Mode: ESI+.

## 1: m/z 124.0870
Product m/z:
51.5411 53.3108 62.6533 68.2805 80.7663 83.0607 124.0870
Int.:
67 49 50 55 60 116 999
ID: The ion is C6H10N3+. A better scan would help confirm this. Eluted at 278 s.

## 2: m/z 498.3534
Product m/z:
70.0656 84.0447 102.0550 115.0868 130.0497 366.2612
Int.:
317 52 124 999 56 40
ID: Ion C26H48N3O6+, likely [M+H]+ of C26H47N3O6; structure open. Confidence 0.80. Eluted at 280 s.

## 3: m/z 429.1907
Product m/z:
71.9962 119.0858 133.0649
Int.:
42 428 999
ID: Best ion formula, uncertain: C24H29O7+. A better scan would help confirm this. Confidence 0.86. Eluted at 280 s.

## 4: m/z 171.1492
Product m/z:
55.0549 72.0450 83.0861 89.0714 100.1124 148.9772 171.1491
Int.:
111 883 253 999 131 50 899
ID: Ion C9H19N2O+, likely [M+H]+ of C9H18N2O; structure open. Confidence 0.90. Eluted at 286 s.
Structure candidates for C9H18N2O [M+H]+, most likely first: 3-Cyclohexyl-1,1-dimethylurea, CN(C)C(=O)NC1CCCCC1 (0.28) | not listed (0.72)

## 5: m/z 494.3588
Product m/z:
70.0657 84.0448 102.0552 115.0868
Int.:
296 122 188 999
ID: Best ion formula, uncertain: C27H48N3O5+. Confidence 0.83. Eluted at 287 s.

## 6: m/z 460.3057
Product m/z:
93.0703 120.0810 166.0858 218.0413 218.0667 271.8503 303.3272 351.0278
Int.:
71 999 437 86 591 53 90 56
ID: Ion C27H42NO5+, likely [M+H]+ of C27H41NO5; structure open. Confidence 0.84. Eluted at 287 s.

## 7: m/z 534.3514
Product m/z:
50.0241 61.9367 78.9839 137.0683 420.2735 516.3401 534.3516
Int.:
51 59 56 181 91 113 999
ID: Best ion formula, uncertain: C27H49N3NaO6+. Confidence 0.65. Eluted at 287 s.

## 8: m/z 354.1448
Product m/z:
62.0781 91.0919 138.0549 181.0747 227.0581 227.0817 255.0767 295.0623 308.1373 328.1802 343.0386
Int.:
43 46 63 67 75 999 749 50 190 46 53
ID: Main product ions: 255.0767 C14H11N2O3+, 227.0817 C13H11N2O2+. [M+H]+ of C19H19N3O4, probably CC(=O)c1nc(C(=O)NC(C(=O)O)C(C)C)cc2c1[nH]c1ccccc12. Likely class: Harmala alkaloids. Confidence 0.72. Eluted at 291 s.
Structure candidates for C19H19N3O4 [M+H]+, most likely first: CC(=O)c1nc(C(=O)NC(C(=O)O)C(C)C)cc2c1[nH]c1ccccc12 (0.72) | not listed (0.28)

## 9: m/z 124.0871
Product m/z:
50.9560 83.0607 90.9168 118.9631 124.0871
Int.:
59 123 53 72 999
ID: Best ion formula, uncertain: C6H10N3+. Eluted at 292 s.

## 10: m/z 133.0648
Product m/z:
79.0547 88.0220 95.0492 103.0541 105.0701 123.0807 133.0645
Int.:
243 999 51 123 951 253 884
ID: Neutral losses: CO to 105.0701, CH2O to 103.0541. The ion is C9H9O+. Confidence 1.00. Eluted at 292 s.

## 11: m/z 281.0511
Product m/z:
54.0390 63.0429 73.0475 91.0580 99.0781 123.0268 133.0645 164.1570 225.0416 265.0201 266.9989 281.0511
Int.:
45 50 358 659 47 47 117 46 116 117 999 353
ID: Reads as siloxane background ion. Confidence 0.95. Eluted at 292 s.

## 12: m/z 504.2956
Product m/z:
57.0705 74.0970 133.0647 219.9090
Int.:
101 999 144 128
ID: Tentative formulas, best first: C28H42NO7+, score 0.58. Assuming C28H42NO7+: fragments: 133.0647 C9H9O+, 57.0705 C4H9+. Eluted at 292 s.

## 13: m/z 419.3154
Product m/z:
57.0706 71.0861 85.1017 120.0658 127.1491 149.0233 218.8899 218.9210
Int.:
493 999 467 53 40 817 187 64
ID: Ion C26H43O4+, likely [M+H]+ of C26H42O4; structure open. Confidence 0.96. Eluted at 294 s.
Structure candidates for C26H42O4 [M+H]+, most likely first: Diisononyl phthalate, CC(C)CCCCCCOC(=O)c1ccccc1C(=O)OCCCCCCC(C)C (0.30) | Bis(3,5,5-trimethylhexyl) phthalate, CC(CCOC(=O)c1ccccc1C(=O)OCCC(C)CC(C)(C)C)CC(C)(C)C (0.05) | bis(2,4-dimethylheptyl) benzene-1,2-dicarboxylate, CCCC(C)CC(C)COC(=O)c1ccccc1C(=O)OCC(C)CC(C)CCC (0.03) | not listed (0.62)

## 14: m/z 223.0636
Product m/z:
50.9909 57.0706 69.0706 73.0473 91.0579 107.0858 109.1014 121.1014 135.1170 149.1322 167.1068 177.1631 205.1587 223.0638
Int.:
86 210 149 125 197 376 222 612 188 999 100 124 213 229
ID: By mass alone: 107.0858 C8H11+, 69.0706 C5H9+, 57.0706 C4H9+. Eluted at 295 s.

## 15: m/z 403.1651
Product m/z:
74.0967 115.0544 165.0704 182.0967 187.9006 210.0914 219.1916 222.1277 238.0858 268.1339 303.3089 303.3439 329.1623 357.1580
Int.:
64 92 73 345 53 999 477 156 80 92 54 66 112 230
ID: Peaks explained: 222.1277 C16H16N+, 210.0914 C14H12NO+, 182.0967 C13H12N+. Ion C24H23N2O4+, likely [M+H]+ of C24H22N2O4; structure open. Confidence 0.84. Eluted at 295 s.

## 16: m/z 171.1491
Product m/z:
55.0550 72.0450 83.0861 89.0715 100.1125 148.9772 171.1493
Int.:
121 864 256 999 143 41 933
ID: Fragment formulas: 89.0715 C3H9N2O+, 83.0861 C6H11+, 72.0450 C3H6NO+. Ion C9H19N2O+, likely [M+H]+ of C9H18N2O; structure open. Confidence 0.90. Eluted at 308 s.
Structure candidates for C9H18N2O [M+H]+, most likely first: 3-Cyclohexyl-1,1-dimethylurea, CN(C)C(=O)NC1CCCCC1 (0.28) | not listed (0.72)

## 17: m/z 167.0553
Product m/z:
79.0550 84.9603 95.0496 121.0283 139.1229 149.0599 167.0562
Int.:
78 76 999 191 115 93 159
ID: Best ion formula, uncertain: C5H11O6+. Possibly formed in the source. Eluted at 308 s.

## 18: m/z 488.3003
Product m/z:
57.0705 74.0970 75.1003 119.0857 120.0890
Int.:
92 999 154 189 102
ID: By mass alone: 119.0857 C9H11+, 74.0970 C4H12N+, 57.0705 C4H9+. Eluted at 309 s.

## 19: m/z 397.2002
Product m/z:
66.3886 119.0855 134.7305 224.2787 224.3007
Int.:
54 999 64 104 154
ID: The ion is C24H29O5+. A better scan would help confirm this. Confidence 0.94. Eluted at 311 s.
Structure candidates for C24H30O6 [M+H-H2O]+, most likely first: Dimethyldibenzylidene sorbitol, Cc1ccc(C2OC3COC(c4ccc(C)c(C)c4)OC3C(C(O)CO)O2)cc1C (0.17) | Cc1ccc(C)c(C2OC3COC(c4cc(C)ccc4C)OC3C(C(O)CO)O2)c1 (0.06) | not listed (0.77)

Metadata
The study covers: Botrytis cinerea, Bacillus subtilis
Instrument: Q Exactive HF
Preparation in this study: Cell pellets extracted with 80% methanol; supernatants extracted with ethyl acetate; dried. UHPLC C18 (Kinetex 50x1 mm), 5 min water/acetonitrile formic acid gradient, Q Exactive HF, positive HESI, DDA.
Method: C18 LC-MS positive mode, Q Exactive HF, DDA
Title: Botrytis-Bacillus - Interaction
Accession: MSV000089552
